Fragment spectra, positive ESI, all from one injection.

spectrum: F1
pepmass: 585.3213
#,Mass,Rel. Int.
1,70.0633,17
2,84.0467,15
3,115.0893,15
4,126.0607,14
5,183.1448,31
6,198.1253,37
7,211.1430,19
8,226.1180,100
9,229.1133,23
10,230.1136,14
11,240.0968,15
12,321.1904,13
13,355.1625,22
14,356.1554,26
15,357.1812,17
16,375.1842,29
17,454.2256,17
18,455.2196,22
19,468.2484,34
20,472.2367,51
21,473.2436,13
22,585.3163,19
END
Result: Likely formula C26H44N6O9 ([M+H]+, ion C26H45N6O9+). This scan alone may not settle the call. Confidence 0.78. Retention 2.3 min.
Peak assignments: 472.2367 C20H34N5O8+; 468.2484 C21H34N5O7+; 454.2256 C20H32N5O7+; 356.1554 C14H22N5O6+; 355.1625 C15H23N4O6+; 240.0968 C10H14N3O4+; 230.1136 C9H16N3O4+; 229.1133 C5H17N4O6+; 226.1180 C10H16N3O3+; 211.1430 C11H19N2O2+; 70.0633 C4H8N+

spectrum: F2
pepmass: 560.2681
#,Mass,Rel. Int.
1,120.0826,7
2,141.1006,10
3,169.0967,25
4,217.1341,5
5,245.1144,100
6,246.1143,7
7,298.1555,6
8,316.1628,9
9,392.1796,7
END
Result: [M+H]+ of C27H37N5O8; probably CC(N)C(=O)N1CCCC1C(=O)NC(Cc1ccccc1)C(=O)N1CCCC1C(=O)NC(CCC(=O)O)C(=O)O or a near isomer. Likely class: Polypeptides. Confidence 0.76. Retention 2.4 min.
Possible structures for C27H37N5O8 [M+H]+ (probability): CC(N)C(=O)N1CCCC1C(=O)NC(Cc1ccccc1)C(=O)N1CCCC1C(=O)NC(CCC(=O)O)C(=O)O, p=76%; something else, p=24%
Peak assignments: 246.1143 C14H16NO3+; 217.1341 C13H17N2O+; 169.0967 C8H13N2O2+; 120.0826 C8H10N+

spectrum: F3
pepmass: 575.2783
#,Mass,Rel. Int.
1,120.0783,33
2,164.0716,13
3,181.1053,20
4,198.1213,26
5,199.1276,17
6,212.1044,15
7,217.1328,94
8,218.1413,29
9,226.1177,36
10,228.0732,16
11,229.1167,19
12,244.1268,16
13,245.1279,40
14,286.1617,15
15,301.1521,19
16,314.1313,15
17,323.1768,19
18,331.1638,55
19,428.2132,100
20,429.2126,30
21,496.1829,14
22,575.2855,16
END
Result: Tentatively NC(=O)CCC(NC(=O)C1CCCN1C(=O)C1CCCN1C(=O)C(N)Cc1ccccc1)C(=O)NC(CO)C(=O)O or a related isomer (C27H38N6O8, [M+H]+). Likely class: Polypeptides. This scan alone may not settle the call. Confidence 0.67. Retention 2.1 min.
Possible structures for C27H38N6O8 [M+H]+ (probability): NC(=O)CCC(NC(=O)C1CCCN1C(=O)C1CCCN1C(=O)C(N)Cc1ccccc1)C(=O)NC(CO)C(=O)O, p=67%; something else, p=33%
Peak assignments: 575.2855 precursor; 245.1279 C14H17N2O2+; 226.1177 C10H16N3O3+; 217.1328 C13H17N2O+; 164.0716 C9H10NO2+

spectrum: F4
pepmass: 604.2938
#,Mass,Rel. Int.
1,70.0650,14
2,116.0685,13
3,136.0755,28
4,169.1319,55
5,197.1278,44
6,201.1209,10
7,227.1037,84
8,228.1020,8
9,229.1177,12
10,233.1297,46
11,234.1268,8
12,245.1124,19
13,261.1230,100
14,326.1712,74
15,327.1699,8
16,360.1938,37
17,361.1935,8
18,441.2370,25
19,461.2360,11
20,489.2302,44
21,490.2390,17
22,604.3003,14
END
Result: [M+H]+ of C29H41N5O9; probably beta-casochemotide-1, CC(C)C(NC(=O)C1CCCN1C(=O)C(N)Cc1ccc(O)cc1)C(=O)NC(CCC(=O)O)C(=O)N1CCCC1C(=O)O or a near isomer. Likely class: Polypeptides. Confidence 0.74. Retention 2.3 min.
Possible structures for C29H41N5O9 [M+H]+ (probability): beta-casochemotide-1, CC(C)C(NC(=O)C1CCCN1C(=O)C(N)Cc1ccc(O)cc1)C(=O)NC(CCC(=O)O)C(=O)N1CCCC1C(=O)O, p=74%; something else, p=26%
Peak assignments: 604.3003 precursor; 489.2302 C24H33N4O7+; 461.2360 C23H33N4O6+; 261.1230 C14H17N2O3+; 245.1124 C10H17N2O5+; 234.1268 C17H16N+; 229.1177 C10H17N2O4+; 228.1020 C14H14NO2+; 227.1037 C10H15N2O4+; 197.1278 C10H17N2O2+; 136.0755 C8H10NO+; 70.0650 C4H8N+

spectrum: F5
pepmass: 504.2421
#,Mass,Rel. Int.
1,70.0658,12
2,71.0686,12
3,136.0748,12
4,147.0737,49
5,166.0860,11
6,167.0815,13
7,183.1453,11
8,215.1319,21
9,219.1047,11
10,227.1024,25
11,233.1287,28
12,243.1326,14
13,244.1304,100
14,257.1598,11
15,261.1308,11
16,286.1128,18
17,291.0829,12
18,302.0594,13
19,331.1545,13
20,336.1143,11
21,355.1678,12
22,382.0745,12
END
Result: Ion formula probably C24H34N5O7+. This scan alone may not settle the call. Confidence 0.63. Retention 1.9 min.
Possible structures for C24H33N5O7 [M+H]+ (probability): NC(=O)CCC(NC(=O)C1CCCN1C(=O)C(Cc1ccc(O)cc1)NC(=O)C1CCCN1)C(=O)O (in silico), p=12%; something else, p=88%
Peak assignments: 331.1545 C19H23O5+; 291.0829 C15H15O6+; 286.1128 C10H16N5O5+; 261.1308 C12H21O6+; 257.1598 C11H21N4O3+; 233.1287 C13H17N2O2+; 227.1024 C10H15N2O4+; 167.0815 C8H11N2O2+; 166.0860 C9H12NO2+; 136.0748 C8H10NO+; 70.0658 C4H8N+

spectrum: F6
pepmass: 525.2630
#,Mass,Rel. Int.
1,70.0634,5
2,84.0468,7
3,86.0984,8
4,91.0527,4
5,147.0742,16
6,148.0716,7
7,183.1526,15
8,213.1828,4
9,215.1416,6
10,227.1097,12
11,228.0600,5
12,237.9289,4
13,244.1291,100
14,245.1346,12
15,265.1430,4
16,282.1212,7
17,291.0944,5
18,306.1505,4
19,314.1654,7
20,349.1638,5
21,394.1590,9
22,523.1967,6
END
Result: Ion formula probably C23H37N6O8+. This scan alone may not settle the call. Confidence 0.74. Retention 2.3 min.
Peak assignments: 394.1590 C18H24N3O7+; 306.1505 C20H20NO2+; 244.1291 C10H18N3O4+; 148.0716 C4H10N3O3+; 91.0527 C7H7+; 70.0634 C4H8N+

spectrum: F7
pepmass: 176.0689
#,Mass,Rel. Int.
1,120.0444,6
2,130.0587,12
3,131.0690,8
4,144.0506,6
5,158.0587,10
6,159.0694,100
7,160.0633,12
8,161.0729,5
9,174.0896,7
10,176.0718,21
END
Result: Ion formula probably C5H10N3O4+. May be an in-source fragment. Some main peaks are unassigned, so the spectrum may be mixed. Retention 2.4 min.

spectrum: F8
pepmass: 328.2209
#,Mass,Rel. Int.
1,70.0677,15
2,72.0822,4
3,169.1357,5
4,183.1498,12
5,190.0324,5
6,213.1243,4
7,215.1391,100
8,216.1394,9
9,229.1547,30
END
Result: Tentatively CCC(C)C(NC(=O)C1CCCN1C(=O)C(N)C(C)C)C(=O)O or a related isomer (C16H29N3O4, [M+H]+). Confidence 0.52. Retention 2.2 min.
Possible structures for C16H29N3O4 [M+H]+ (probability): Ile-Pro-Val, CCC(C)C(N)C(=O)N1CCCC1C(=O)NC(C(=O)O)C(C)C, p=29%; Leu-Pro-Val, CC(C)CC(N)C(=O)N1CCCC1C(=O)NC(C(=O)O)C(C)C, p=10%; CCC(C)C(NC(=O)C1CCCN1C(=O)C(N)C(C)C)C(=O)O, p=3%; something else, p=58%
Peak assignments: 229.1547 C11H21N2O3+; 216.1394 C14H18NO+; 215.1391 C10H19N2O3+; 213.1243 C10H17N2O3+; 183.1498 C10H19N2O+; 72.0822 C4H10N+

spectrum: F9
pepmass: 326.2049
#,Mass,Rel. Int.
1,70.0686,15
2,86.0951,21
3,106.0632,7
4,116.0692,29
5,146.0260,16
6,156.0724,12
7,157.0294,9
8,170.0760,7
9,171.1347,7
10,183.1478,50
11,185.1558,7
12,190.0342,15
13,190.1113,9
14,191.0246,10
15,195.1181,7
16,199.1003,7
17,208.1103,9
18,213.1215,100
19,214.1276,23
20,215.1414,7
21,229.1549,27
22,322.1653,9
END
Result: Ion formula probably C11H28N5O6+. May be an in-source fragment. Confidence 0.55. Retention 2.1 min.
Peak assignments: 215.1414 C10H19N2O3+; 208.1103 C10H14N3O2+; 170.0760 C3H12N3O5+; 86.0951 C5H12N+

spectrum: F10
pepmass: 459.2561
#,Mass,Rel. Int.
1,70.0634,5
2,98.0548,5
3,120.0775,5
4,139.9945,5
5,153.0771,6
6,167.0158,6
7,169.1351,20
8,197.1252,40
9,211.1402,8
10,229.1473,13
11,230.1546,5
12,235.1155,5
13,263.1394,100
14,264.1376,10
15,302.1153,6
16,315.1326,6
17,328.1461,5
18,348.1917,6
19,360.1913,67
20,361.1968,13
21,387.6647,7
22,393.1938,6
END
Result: Ion formula probably C24H35N4O5+. Confidence 0.57. Retention 2.5 min.
Peak assignments: 393.1938 C22H25N4O3+; 360.1913 C19H26N3O4+; 328.1461 C21H18N3O+; 315.1326 C17H19N2O4+; 302.1153 C15H16N3O4+; 264.1376 C18H18NO+; 263.1394 C14H19N2O3+; 230.1546 C15H20NO+; 229.1473 C13H17N4+; 211.1402 C6H19N4O4+; 197.1252 C5H17N4O4+; 169.1351 C9H17N2O+; 120.0775 C3H10N3O2+; 70.0634 C4H8N+

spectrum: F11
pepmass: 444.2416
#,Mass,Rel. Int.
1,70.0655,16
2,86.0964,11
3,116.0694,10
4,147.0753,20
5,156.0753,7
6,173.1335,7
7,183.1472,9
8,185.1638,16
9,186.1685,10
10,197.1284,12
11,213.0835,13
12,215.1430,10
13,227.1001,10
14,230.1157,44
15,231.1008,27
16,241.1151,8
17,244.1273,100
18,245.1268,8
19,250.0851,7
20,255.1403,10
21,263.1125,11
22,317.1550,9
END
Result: Ion formula probably C25H34NO6+. This spectrum alone may not be enough to confirm it. Confidence 0.51. Retention 2.0 min.
Peak assignments: 317.1550 C22H21O2+; 255.1403 C17H19O2+; 231.1008 C14H15O3+; 230.1157 C14H16NO2+; 215.1430 C15H19O+; 173.1335 C13H17+

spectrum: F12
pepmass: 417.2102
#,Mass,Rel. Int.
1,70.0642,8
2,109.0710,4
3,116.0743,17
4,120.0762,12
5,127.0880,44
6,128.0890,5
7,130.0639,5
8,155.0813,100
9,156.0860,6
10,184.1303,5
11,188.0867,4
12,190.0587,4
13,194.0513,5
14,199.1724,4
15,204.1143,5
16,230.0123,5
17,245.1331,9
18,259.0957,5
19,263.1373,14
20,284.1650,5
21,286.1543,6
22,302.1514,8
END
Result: Likely formula C21H28N4O5 ([M+H]+, ion C21H29N4O5+). This scan alone may not settle the call. Confidence 0.71. Retention 2.5 min.
Possible structures for C21H28N4O5 [M+H]+ (probability): NC(Cc1ccccc1)C(=O)N1CCCC1C(=O)NCC(=O)N1CCCC1C(=O)O, p=15%; NCC(=O)N1CCCC1C(=O)NC(Cc1ccccc1)C(=O)N1CCCC1C(=O)O (in silico), p=3%; O=C(CNC(=O)C1CCCN1)NC(Cc1ccccc1)C(=O)N1CCCC1C(=O)O (in silico), p=3%; something else, p=79%
Peak assignments: 302.1514 C16H20N3O3+; 286.1543 C16H20N3O2+; 284.1650 C18H22NO2+; 259.0957 C15H15O4+; 245.1331 C19H17+; 204.1143 C11H14N3O+; 155.0813 C7H11N2O2+; 130.0639 C9H8N+; 127.0880 C6H11N2O+; 120.0762 C3H10N3O2+; 70.0642 C4H8N+

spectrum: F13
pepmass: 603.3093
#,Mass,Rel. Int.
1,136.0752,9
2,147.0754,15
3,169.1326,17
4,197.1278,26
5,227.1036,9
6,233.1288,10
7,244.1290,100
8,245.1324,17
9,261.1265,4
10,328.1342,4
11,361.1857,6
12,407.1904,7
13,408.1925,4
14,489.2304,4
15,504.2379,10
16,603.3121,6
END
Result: Ion formula probably C29H43N6O8+. This scan alone may not settle the call. Confidence 0.70. Retention 2.1 min.
Possible structures for C29H42N6O8 [M+H]+ (probability): CC(C)C(N)C(=O)N1CCCC1C(=O)NC(Cc1ccc(O)cc1)C(=O)N1CCCC1C(=O)NC(CCC(N)=O)C(=O)O, p=27%; something else, p=73%
Peak assignments: 603.3121 precursor; 504.2379 C25H34N3O8+; 489.2304 C24H33N4O7+; 328.1342 C22H18NO2+; 261.1265 C19H17O+; 244.1290 C10H18N3O4+; 233.1288 C13H17N2O2+; 197.1278 C10H17N2O2+; 169.1326 C9H17N2O+; 147.0754 C5H11N2O3+; 136.0752 C8H10NO+

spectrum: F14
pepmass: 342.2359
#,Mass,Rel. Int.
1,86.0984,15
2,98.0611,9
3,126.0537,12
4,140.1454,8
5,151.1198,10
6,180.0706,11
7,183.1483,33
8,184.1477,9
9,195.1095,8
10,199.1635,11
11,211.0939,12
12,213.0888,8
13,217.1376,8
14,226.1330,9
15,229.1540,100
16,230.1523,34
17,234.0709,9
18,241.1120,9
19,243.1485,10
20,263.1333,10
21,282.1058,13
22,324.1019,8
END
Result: Likely formula C17H31N3O4 ([M+H]+, ion C17H32N3O4+). Confidence 0.79. Retention 2.4 min.
Possible structures for C17H31N3O4 [M+H]+ (probability): diprotin A, CCC(C)C(N)C(=O)N1CCCC1C(=O)NC(C(=O)O)C(C)CC, p=32%; Leu-Pro-Ile, CCC(C)C(NC(=O)C1CCCN1C(=O)C(N)CC(C)C)C(=O)O, p=5%; Ile-Pro-Leu, CCC(C)C(N)C(=O)N1CCCC1C(=O)NC(CC(C)C)C(=O)O, p=4%; something else, p=59%
Peak assignments: 243.1485 C15H19N2O+; 229.1540 C11H21N2O3+; 226.1330 C14H16N3+; 213.0888 C9H13N2O4+; 183.1483 C10H19N2O+; 126.0537 C6H8NO2+; 98.0611 C5H8NO+

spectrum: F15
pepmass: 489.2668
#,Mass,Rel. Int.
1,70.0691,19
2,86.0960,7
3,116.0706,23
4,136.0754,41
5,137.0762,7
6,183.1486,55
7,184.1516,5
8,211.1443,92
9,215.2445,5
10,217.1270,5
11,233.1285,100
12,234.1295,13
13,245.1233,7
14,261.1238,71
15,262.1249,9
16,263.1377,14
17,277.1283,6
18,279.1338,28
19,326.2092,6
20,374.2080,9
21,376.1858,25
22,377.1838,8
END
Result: Tentatively CC(C)CC(N)C(=O)N1CCCC1C(=O)NC(Cc1ccc(O)cc1)C(=O)N1CCCC1C(=O)O or a related isomer (C25H36N4O6, [M+H]+). Likely class: Polypeptides. Confidence 0.52. Retention 2.5 min.
Possible structures for C25H36N4O6 [M+H]+ (probability): CC(C)CC(N)C(=O)N1CCCC1C(=O)NC(Cc1ccc(O)cc1)C(=O)N1CCCC1C(=O)O, p=34%; CCC(C)C(N)C(=O)N1CCCC1C(=O)NC(Cc1ccc(O)cc1)C(=O)N1CCCC1C(=O)O (in silico), p=6%; something else, p=60%
Peak assignments: 376.1858 C19H26N3O5+; 374.2080 C20H28N3O4+; 279.1338 C14H19N2O4+; 277.1283 C13H17N4O3+; 261.1238 C14H17N2O3+; 245.1233 C9H17N4O4+; 233.1285 C13H17N2O2+; 217.1270 C8H17N4O3+; 211.1443 C11H19N2O2+; 183.1486 C10H19N2O+; 136.0754 C8H10NO+; 116.0706 C5H10NO2+; 86.0960 C5H12N+

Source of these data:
Sample origin: Pseudomonas aeruginosa
Acquired on: microTOF LC
Preparation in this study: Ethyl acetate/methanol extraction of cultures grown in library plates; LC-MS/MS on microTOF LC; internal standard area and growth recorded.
Strain: PA14
Genotype: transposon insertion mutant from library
Extract: ethyl acetate/methanol
Study: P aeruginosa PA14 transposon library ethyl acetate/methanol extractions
Tags: proteomics
